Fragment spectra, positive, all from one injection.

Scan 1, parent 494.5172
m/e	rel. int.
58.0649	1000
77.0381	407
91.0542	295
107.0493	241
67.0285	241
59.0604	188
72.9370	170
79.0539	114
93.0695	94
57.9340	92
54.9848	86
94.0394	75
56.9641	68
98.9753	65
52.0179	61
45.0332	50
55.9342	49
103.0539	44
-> Fragments with one fitting formula: 107.0493 C7H7O+, 93.0695 C7H9+, 91.0542 C7H7+, 79.0539 C6H7+, 59.0604 C2H7N2+, 58.0649 C3H8N+, 52.0179 C3H2N+. Commonly read as 91.0542 (benzyl or tropylium), though other structures fit. RT 0.5 min.

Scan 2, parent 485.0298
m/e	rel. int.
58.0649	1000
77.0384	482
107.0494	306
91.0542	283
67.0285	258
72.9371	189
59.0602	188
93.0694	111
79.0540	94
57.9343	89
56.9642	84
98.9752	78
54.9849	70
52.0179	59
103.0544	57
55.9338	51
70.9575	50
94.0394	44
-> Fragments with one fitting formula: 107.0494 C7H7O+, 103.0544 C8H7+, 91.0542 C7H7+, 79.0540 C6H7+, 77.0384 C6H5+, 59.0602 C2H7N2+, 58.0649 C3H8N+, 52.0179 C3H2N+. Commonly read as 91.0542 (benzyl or tropylium), though other structures fit. RT 0.2 min.

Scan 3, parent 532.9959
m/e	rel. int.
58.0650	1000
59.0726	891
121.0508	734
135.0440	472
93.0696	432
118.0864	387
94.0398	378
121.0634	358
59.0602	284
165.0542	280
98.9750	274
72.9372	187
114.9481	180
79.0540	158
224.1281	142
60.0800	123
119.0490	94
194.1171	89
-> Fragments with one fitting formula: 118.0864 C5H12NO2+, 94.0398 C4H4N3+, 93.0696 C7H9+, 79.0540 C6H7+, 59.0602 C2H7N2+, 58.0650 C3H8N+. RT 0.2 min.

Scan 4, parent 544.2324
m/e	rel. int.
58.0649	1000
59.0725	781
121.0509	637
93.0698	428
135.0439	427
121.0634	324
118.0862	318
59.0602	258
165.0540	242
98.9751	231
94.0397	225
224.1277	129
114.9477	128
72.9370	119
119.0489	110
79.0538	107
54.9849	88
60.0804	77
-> Fragments with one fitting formula: 119.0489 C8H7O+, 118.0862 C5H12NO2+, 94.0397 C4H4N3+, 93.0698 C7H9+, 60.0804 C3H10N+, 59.0602 C2H7N2+, 58.0649 C3H8N+. RT 0.4 min.

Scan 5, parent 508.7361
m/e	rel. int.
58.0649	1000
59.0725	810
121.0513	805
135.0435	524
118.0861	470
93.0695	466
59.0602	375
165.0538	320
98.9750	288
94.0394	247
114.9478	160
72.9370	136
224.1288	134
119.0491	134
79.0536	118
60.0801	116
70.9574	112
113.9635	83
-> Fragments with one fitting formula: 118.0861 C5H12NO2+, 93.0695 C7H9+, 59.0602 C2H7N2+, 58.0649 C3H8N+. RT 0.2 min.

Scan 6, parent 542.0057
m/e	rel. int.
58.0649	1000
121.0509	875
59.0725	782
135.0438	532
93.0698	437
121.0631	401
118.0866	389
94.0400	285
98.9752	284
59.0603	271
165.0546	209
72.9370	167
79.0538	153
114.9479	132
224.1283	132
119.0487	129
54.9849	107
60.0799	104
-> Fragments with one fitting formula: 118.0866 C5H12NO2+, 94.0400 C4H4N3+, 93.0698 C7H9+, 59.0603 C2H7N2+, 58.0649 C3H8N+. RT 0.4 min.

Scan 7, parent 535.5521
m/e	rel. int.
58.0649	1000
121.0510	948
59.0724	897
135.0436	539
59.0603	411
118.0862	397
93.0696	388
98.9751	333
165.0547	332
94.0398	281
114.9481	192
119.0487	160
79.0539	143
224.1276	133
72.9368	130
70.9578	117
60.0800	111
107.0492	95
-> Fragments with one fitting formula: 118.0862 C5H12NO2+, 107.0492 C7H7O+, 94.0398 C4H4N3+, 93.0696 C7H9+, 79.0539 C6H7+, 59.0603 C2H7N2+, 58.0649 C3H8N+. RT 0.1 min.

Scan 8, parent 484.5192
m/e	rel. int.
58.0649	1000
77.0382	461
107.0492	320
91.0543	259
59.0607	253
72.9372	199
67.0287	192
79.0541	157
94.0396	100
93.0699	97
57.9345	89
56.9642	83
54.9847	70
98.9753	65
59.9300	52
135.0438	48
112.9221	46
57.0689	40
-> Fragments with one fitting formula: 107.0492 C7H7O+, 93.0699 C7H9+, 91.0543 C7H7+, 79.0541 C6H7+, 77.0382 C6H5+, 67.0287 C3H3N2+, 59.0607 C2H7N2+, 58.0649 C3H8N+. Commonly read as 91.0543 (benzyl or tropylium), though other structures fit. Tentative formulas, best first: C30H66N3O+ (61% of fragment height). RT 0.4 min.

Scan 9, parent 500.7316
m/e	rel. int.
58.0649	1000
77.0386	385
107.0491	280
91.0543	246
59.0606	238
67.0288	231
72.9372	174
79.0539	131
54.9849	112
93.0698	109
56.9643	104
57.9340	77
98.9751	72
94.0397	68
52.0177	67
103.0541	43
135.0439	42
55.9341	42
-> Fragments with one fitting formula: 107.0491 C7H7O+, 94.0397 C4H4N3+, 93.0698 C7H9+, 91.0543 C7H7+, 79.0539 C6H7+, 77.0386 C6H5+, 67.0288 C3H3N2+, 59.0606 C2H7N2+, 58.0649 C3H8N+. Commonly read as 91.0543 (benzyl or tropylium), though other structures fit. RT 0.4 min.

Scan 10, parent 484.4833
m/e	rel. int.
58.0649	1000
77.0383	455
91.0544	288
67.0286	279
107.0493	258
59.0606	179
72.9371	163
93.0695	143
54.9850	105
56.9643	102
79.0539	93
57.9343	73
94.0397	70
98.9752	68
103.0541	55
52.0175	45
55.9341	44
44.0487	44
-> Fragments with one fitting formula: 107.0493 C7H7O+, 103.0541 C8H7+, 94.0397 C4H4N3+, 91.0544 C7H7+, 79.0539 C6H7+, 77.0383 C6H5+, 59.0606 C2H7N2+, 58.0649 C3H8N+. Commonly read as 91.0544 (benzyl or tropylium), though other structures fit. Tentative formulas, best first: C29H62N3O2+ (56% of fragment height). RT 0.3 min.

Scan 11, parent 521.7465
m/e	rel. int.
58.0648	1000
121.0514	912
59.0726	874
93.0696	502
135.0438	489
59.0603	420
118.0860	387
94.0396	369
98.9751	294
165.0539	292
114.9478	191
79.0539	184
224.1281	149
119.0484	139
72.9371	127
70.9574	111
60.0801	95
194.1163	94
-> Fragments with one fitting formula: 118.0860 C5H12NO2+, 94.0396 C4H4N3+, 93.0696 C7H9+, 79.0539 C6H7+, 59.0603 C2H7N2+, 58.0648 C3H8N+. RT 0.1 min.

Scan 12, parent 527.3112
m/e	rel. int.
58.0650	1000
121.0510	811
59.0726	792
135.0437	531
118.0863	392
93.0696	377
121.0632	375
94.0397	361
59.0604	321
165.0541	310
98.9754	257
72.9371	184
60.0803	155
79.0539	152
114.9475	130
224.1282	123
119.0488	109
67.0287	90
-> Fragments with one fitting formula: 119.0488 C8H7O+, 118.0863 C5H12NO2+, 94.0397 C4H4N3+, 93.0696 C7H9+, 79.0539 C6H7+, 67.0287 C3H3N2+, 59.0604 C2H7N2+, 58.0650 C3H8N+. RT 0.4 min.

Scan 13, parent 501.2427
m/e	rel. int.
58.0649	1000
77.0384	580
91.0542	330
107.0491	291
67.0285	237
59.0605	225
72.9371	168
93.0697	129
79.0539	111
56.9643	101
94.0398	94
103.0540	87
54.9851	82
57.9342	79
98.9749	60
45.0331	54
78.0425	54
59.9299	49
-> Fragments with one fitting formula: 107.0491 C7H7O+, 103.0540 C8H7+, 94.0398 C4H4N3+, 93.0697 C7H9+, 91.0542 C7H7+, 79.0539 C6H7+, 77.0384 C6H5+, 59.0605 C2H7N2+, 58.0649 C3H8N+, 45.0331 C2H5O+. Commonly read as 91.0542 (benzyl or tropylium), though other structures fit. RT 0.5 min.

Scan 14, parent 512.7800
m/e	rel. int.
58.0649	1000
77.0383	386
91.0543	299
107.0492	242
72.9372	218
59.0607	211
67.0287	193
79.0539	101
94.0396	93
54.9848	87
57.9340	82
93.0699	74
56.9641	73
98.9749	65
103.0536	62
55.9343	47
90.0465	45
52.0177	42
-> Fragments with one fitting formula: 107.0492 C7H7O+, 94.0396 C4H4N3+, 93.0699 C7H9+, 91.0543 C7H7+, 79.0539 C6H7+, 77.0383 C6H5+, 67.0287 C3H3N2+, 59.0607 C2H7N2+, 58.0649 C3H8N+. Commonly read as 91.0543 (benzyl or tropylium), though other structures fit. RT 0.5 min.

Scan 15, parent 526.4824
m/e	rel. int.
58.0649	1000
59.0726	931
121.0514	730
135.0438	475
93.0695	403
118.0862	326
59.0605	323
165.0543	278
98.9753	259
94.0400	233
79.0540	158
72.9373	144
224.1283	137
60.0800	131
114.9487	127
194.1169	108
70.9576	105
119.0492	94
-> Best ion formula, uncertain: C32H64NO4+. RT 0.3 min.
Assigned peaks: m/z 58.0649 C3H8N+; m/z 60.0800 C3H10N+; m/z 79.0540 C6H7+; m/z 93.0695 C7H9+; m/z 118.0862 C5H12NO2+; m/z 119.0492 C8H7O+; m/z 135.0438 C8H7O2+; m/z 194.1169 C11H16NO2+

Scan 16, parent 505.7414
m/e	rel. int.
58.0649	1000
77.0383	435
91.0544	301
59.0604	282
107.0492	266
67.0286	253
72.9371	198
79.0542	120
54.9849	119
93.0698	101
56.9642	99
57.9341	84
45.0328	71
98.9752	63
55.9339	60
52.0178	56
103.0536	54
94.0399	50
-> Fragments with one fitting formula: 107.0492 C7H7O+, 94.0399 C4H4N3+, 93.0698 C7H9+, 91.0544 C7H7+, 79.0542 C6H7+, 77.0383 C6H5+, 59.0604 C2H7N2+, 58.0649 C3H8N+, 52.0178 C3H2N+. Commonly read as 91.0544 (benzyl or tropylium), though other structures fit. RT 0.3 min.

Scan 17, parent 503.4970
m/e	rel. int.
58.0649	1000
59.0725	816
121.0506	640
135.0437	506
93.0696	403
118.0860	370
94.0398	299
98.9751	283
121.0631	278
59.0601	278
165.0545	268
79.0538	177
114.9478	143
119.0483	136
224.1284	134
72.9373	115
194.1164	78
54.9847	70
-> Fragments with one fitting formula: 118.0860 C5H12NO2+, 94.0398 C4H4N3+, 93.0696 C7H9+, 59.0601 C2H7N2+, 58.0649 C3H8N+. RT 0.4 min.

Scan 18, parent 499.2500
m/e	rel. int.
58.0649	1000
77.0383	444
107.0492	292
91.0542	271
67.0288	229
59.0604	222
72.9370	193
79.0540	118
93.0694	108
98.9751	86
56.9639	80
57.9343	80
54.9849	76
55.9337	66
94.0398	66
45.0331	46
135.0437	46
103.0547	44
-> Fragments with one fitting formula: 107.0492 C7H7O+, 94.0398 C4H4N3+, 91.0542 C7H7+, 79.0540 C6H7+, 77.0383 C6H5+, 67.0288 C3H3N2+, 59.0604 C2H7N2+, 58.0649 C3H8N+. Commonly read as 91.0542 (benzyl or tropylium), though other structures fit. RT 0.4 min.

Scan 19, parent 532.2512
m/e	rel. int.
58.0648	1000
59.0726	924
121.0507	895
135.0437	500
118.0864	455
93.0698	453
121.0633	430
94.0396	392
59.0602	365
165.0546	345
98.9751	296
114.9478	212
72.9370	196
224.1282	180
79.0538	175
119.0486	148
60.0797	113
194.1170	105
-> Fragments with one fitting formula: 118.0864 C5H12NO2+, 94.0396 C4H4N3+, 93.0698 C7H9+, 79.0538 C6H7+, 59.0602 C2H7N2+, 58.0648 C3H8N+. RT 0.1 min.

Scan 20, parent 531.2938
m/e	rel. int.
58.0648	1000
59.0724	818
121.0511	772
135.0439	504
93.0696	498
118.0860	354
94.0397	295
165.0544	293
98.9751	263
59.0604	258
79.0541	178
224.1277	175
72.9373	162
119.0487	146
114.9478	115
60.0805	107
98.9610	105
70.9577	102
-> Fragments with one fitting formula: 118.0860 C5H12NO2+, 94.0397 C4H4N3+, 93.0696 C7H9+, 79.0541 C6H7+, 60.0805 C3H10N+, 59.0604 C2H7N2+, 58.0648 C3H8N+. RT 0.4 min.

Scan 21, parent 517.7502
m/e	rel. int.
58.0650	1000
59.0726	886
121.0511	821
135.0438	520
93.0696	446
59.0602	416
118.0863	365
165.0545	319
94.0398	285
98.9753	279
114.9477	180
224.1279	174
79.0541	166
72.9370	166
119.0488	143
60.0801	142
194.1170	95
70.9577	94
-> Fragments with one fitting formula: 119.0488 C8H7O+, 118.0863 C5H12NO2+, 94.0398 C4H4N3+, 93.0696 C7H9+, 79.0541 C6H7+, 59.0602 C2H7N2+, 58.0650 C3H8N+. RT 0.1 min.

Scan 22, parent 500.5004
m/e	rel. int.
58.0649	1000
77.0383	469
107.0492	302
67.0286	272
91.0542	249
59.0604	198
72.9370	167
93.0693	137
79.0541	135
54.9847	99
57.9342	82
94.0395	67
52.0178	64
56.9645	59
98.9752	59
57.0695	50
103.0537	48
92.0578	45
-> Fragments with one fitting formula: 107.0492 C7H7O+, 91.0542 C7H7+, 79.0541 C6H7+, 77.0383 C6H5+, 59.0604 C2H7N2+, 58.0649 C3H8N+, 52.0178 C3H2N+. Commonly read as 91.0542 (benzyl or tropylium), though other structures fit. RT 0.2 min.

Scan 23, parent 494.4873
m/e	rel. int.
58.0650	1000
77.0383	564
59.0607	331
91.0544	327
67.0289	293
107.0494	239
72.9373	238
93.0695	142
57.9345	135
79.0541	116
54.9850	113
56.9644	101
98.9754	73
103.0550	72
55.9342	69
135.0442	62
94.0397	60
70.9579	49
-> Fragments with one fitting formula: 107.0494 C7H7O+, 94.0397 C4H4N3+, 91.0544 C7H7+, 79.0541 C6H7+, 77.0383 C6H5+, 67.0289 C3H3N2+, 59.0607 C2H7N2+, 58.0650 C3H8N+. Commonly read as 91.0544 (benzyl or tropylium), though other structures fit. RT 0.0 min.

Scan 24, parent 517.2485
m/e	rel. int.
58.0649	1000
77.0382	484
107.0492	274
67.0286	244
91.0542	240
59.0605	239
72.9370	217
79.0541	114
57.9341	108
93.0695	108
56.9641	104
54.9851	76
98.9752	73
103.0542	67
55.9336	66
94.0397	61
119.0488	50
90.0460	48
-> Fragments with one fitting formula: 119.0488 C8H7O+, 107.0492 C7H7O+, 103.0542 C8H7+, 94.0397 C4H4N3+, 91.0542 C7H7+, 79.0541 C6H7+, 77.0382 C6H5+, 67.0286 C3H3N2+, 59.0605 C2H7N2+, 58.0649 C3H8N+. Commonly read as 91.0542 (benzyl or tropylium), though other structures fit. Tentative formulas, best first: C34H33N2O3+ (62% of fragment height). RT 0.4 min.

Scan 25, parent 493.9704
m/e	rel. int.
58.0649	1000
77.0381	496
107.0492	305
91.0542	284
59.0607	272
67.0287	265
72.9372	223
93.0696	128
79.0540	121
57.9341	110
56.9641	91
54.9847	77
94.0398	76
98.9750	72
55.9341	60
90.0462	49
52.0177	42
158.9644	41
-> Fragments with one fitting formula: 107.0492 C7H7O+, 94.0398 C4H4N3+, 93.0696 C7H9+, 91.0542 C7H7+, 79.0540 C6H7+, 67.0287 C3H3N2+, 59.0607 C2H7N2+, 58.0649 C3H8N+. Commonly read as 91.0542 (benzyl or tropylium), though other structures fit. RT 0.2 min.

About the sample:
Study organism: Water
Method: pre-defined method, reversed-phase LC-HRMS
Material: drinking water passive sampler extract
Keywords: Network
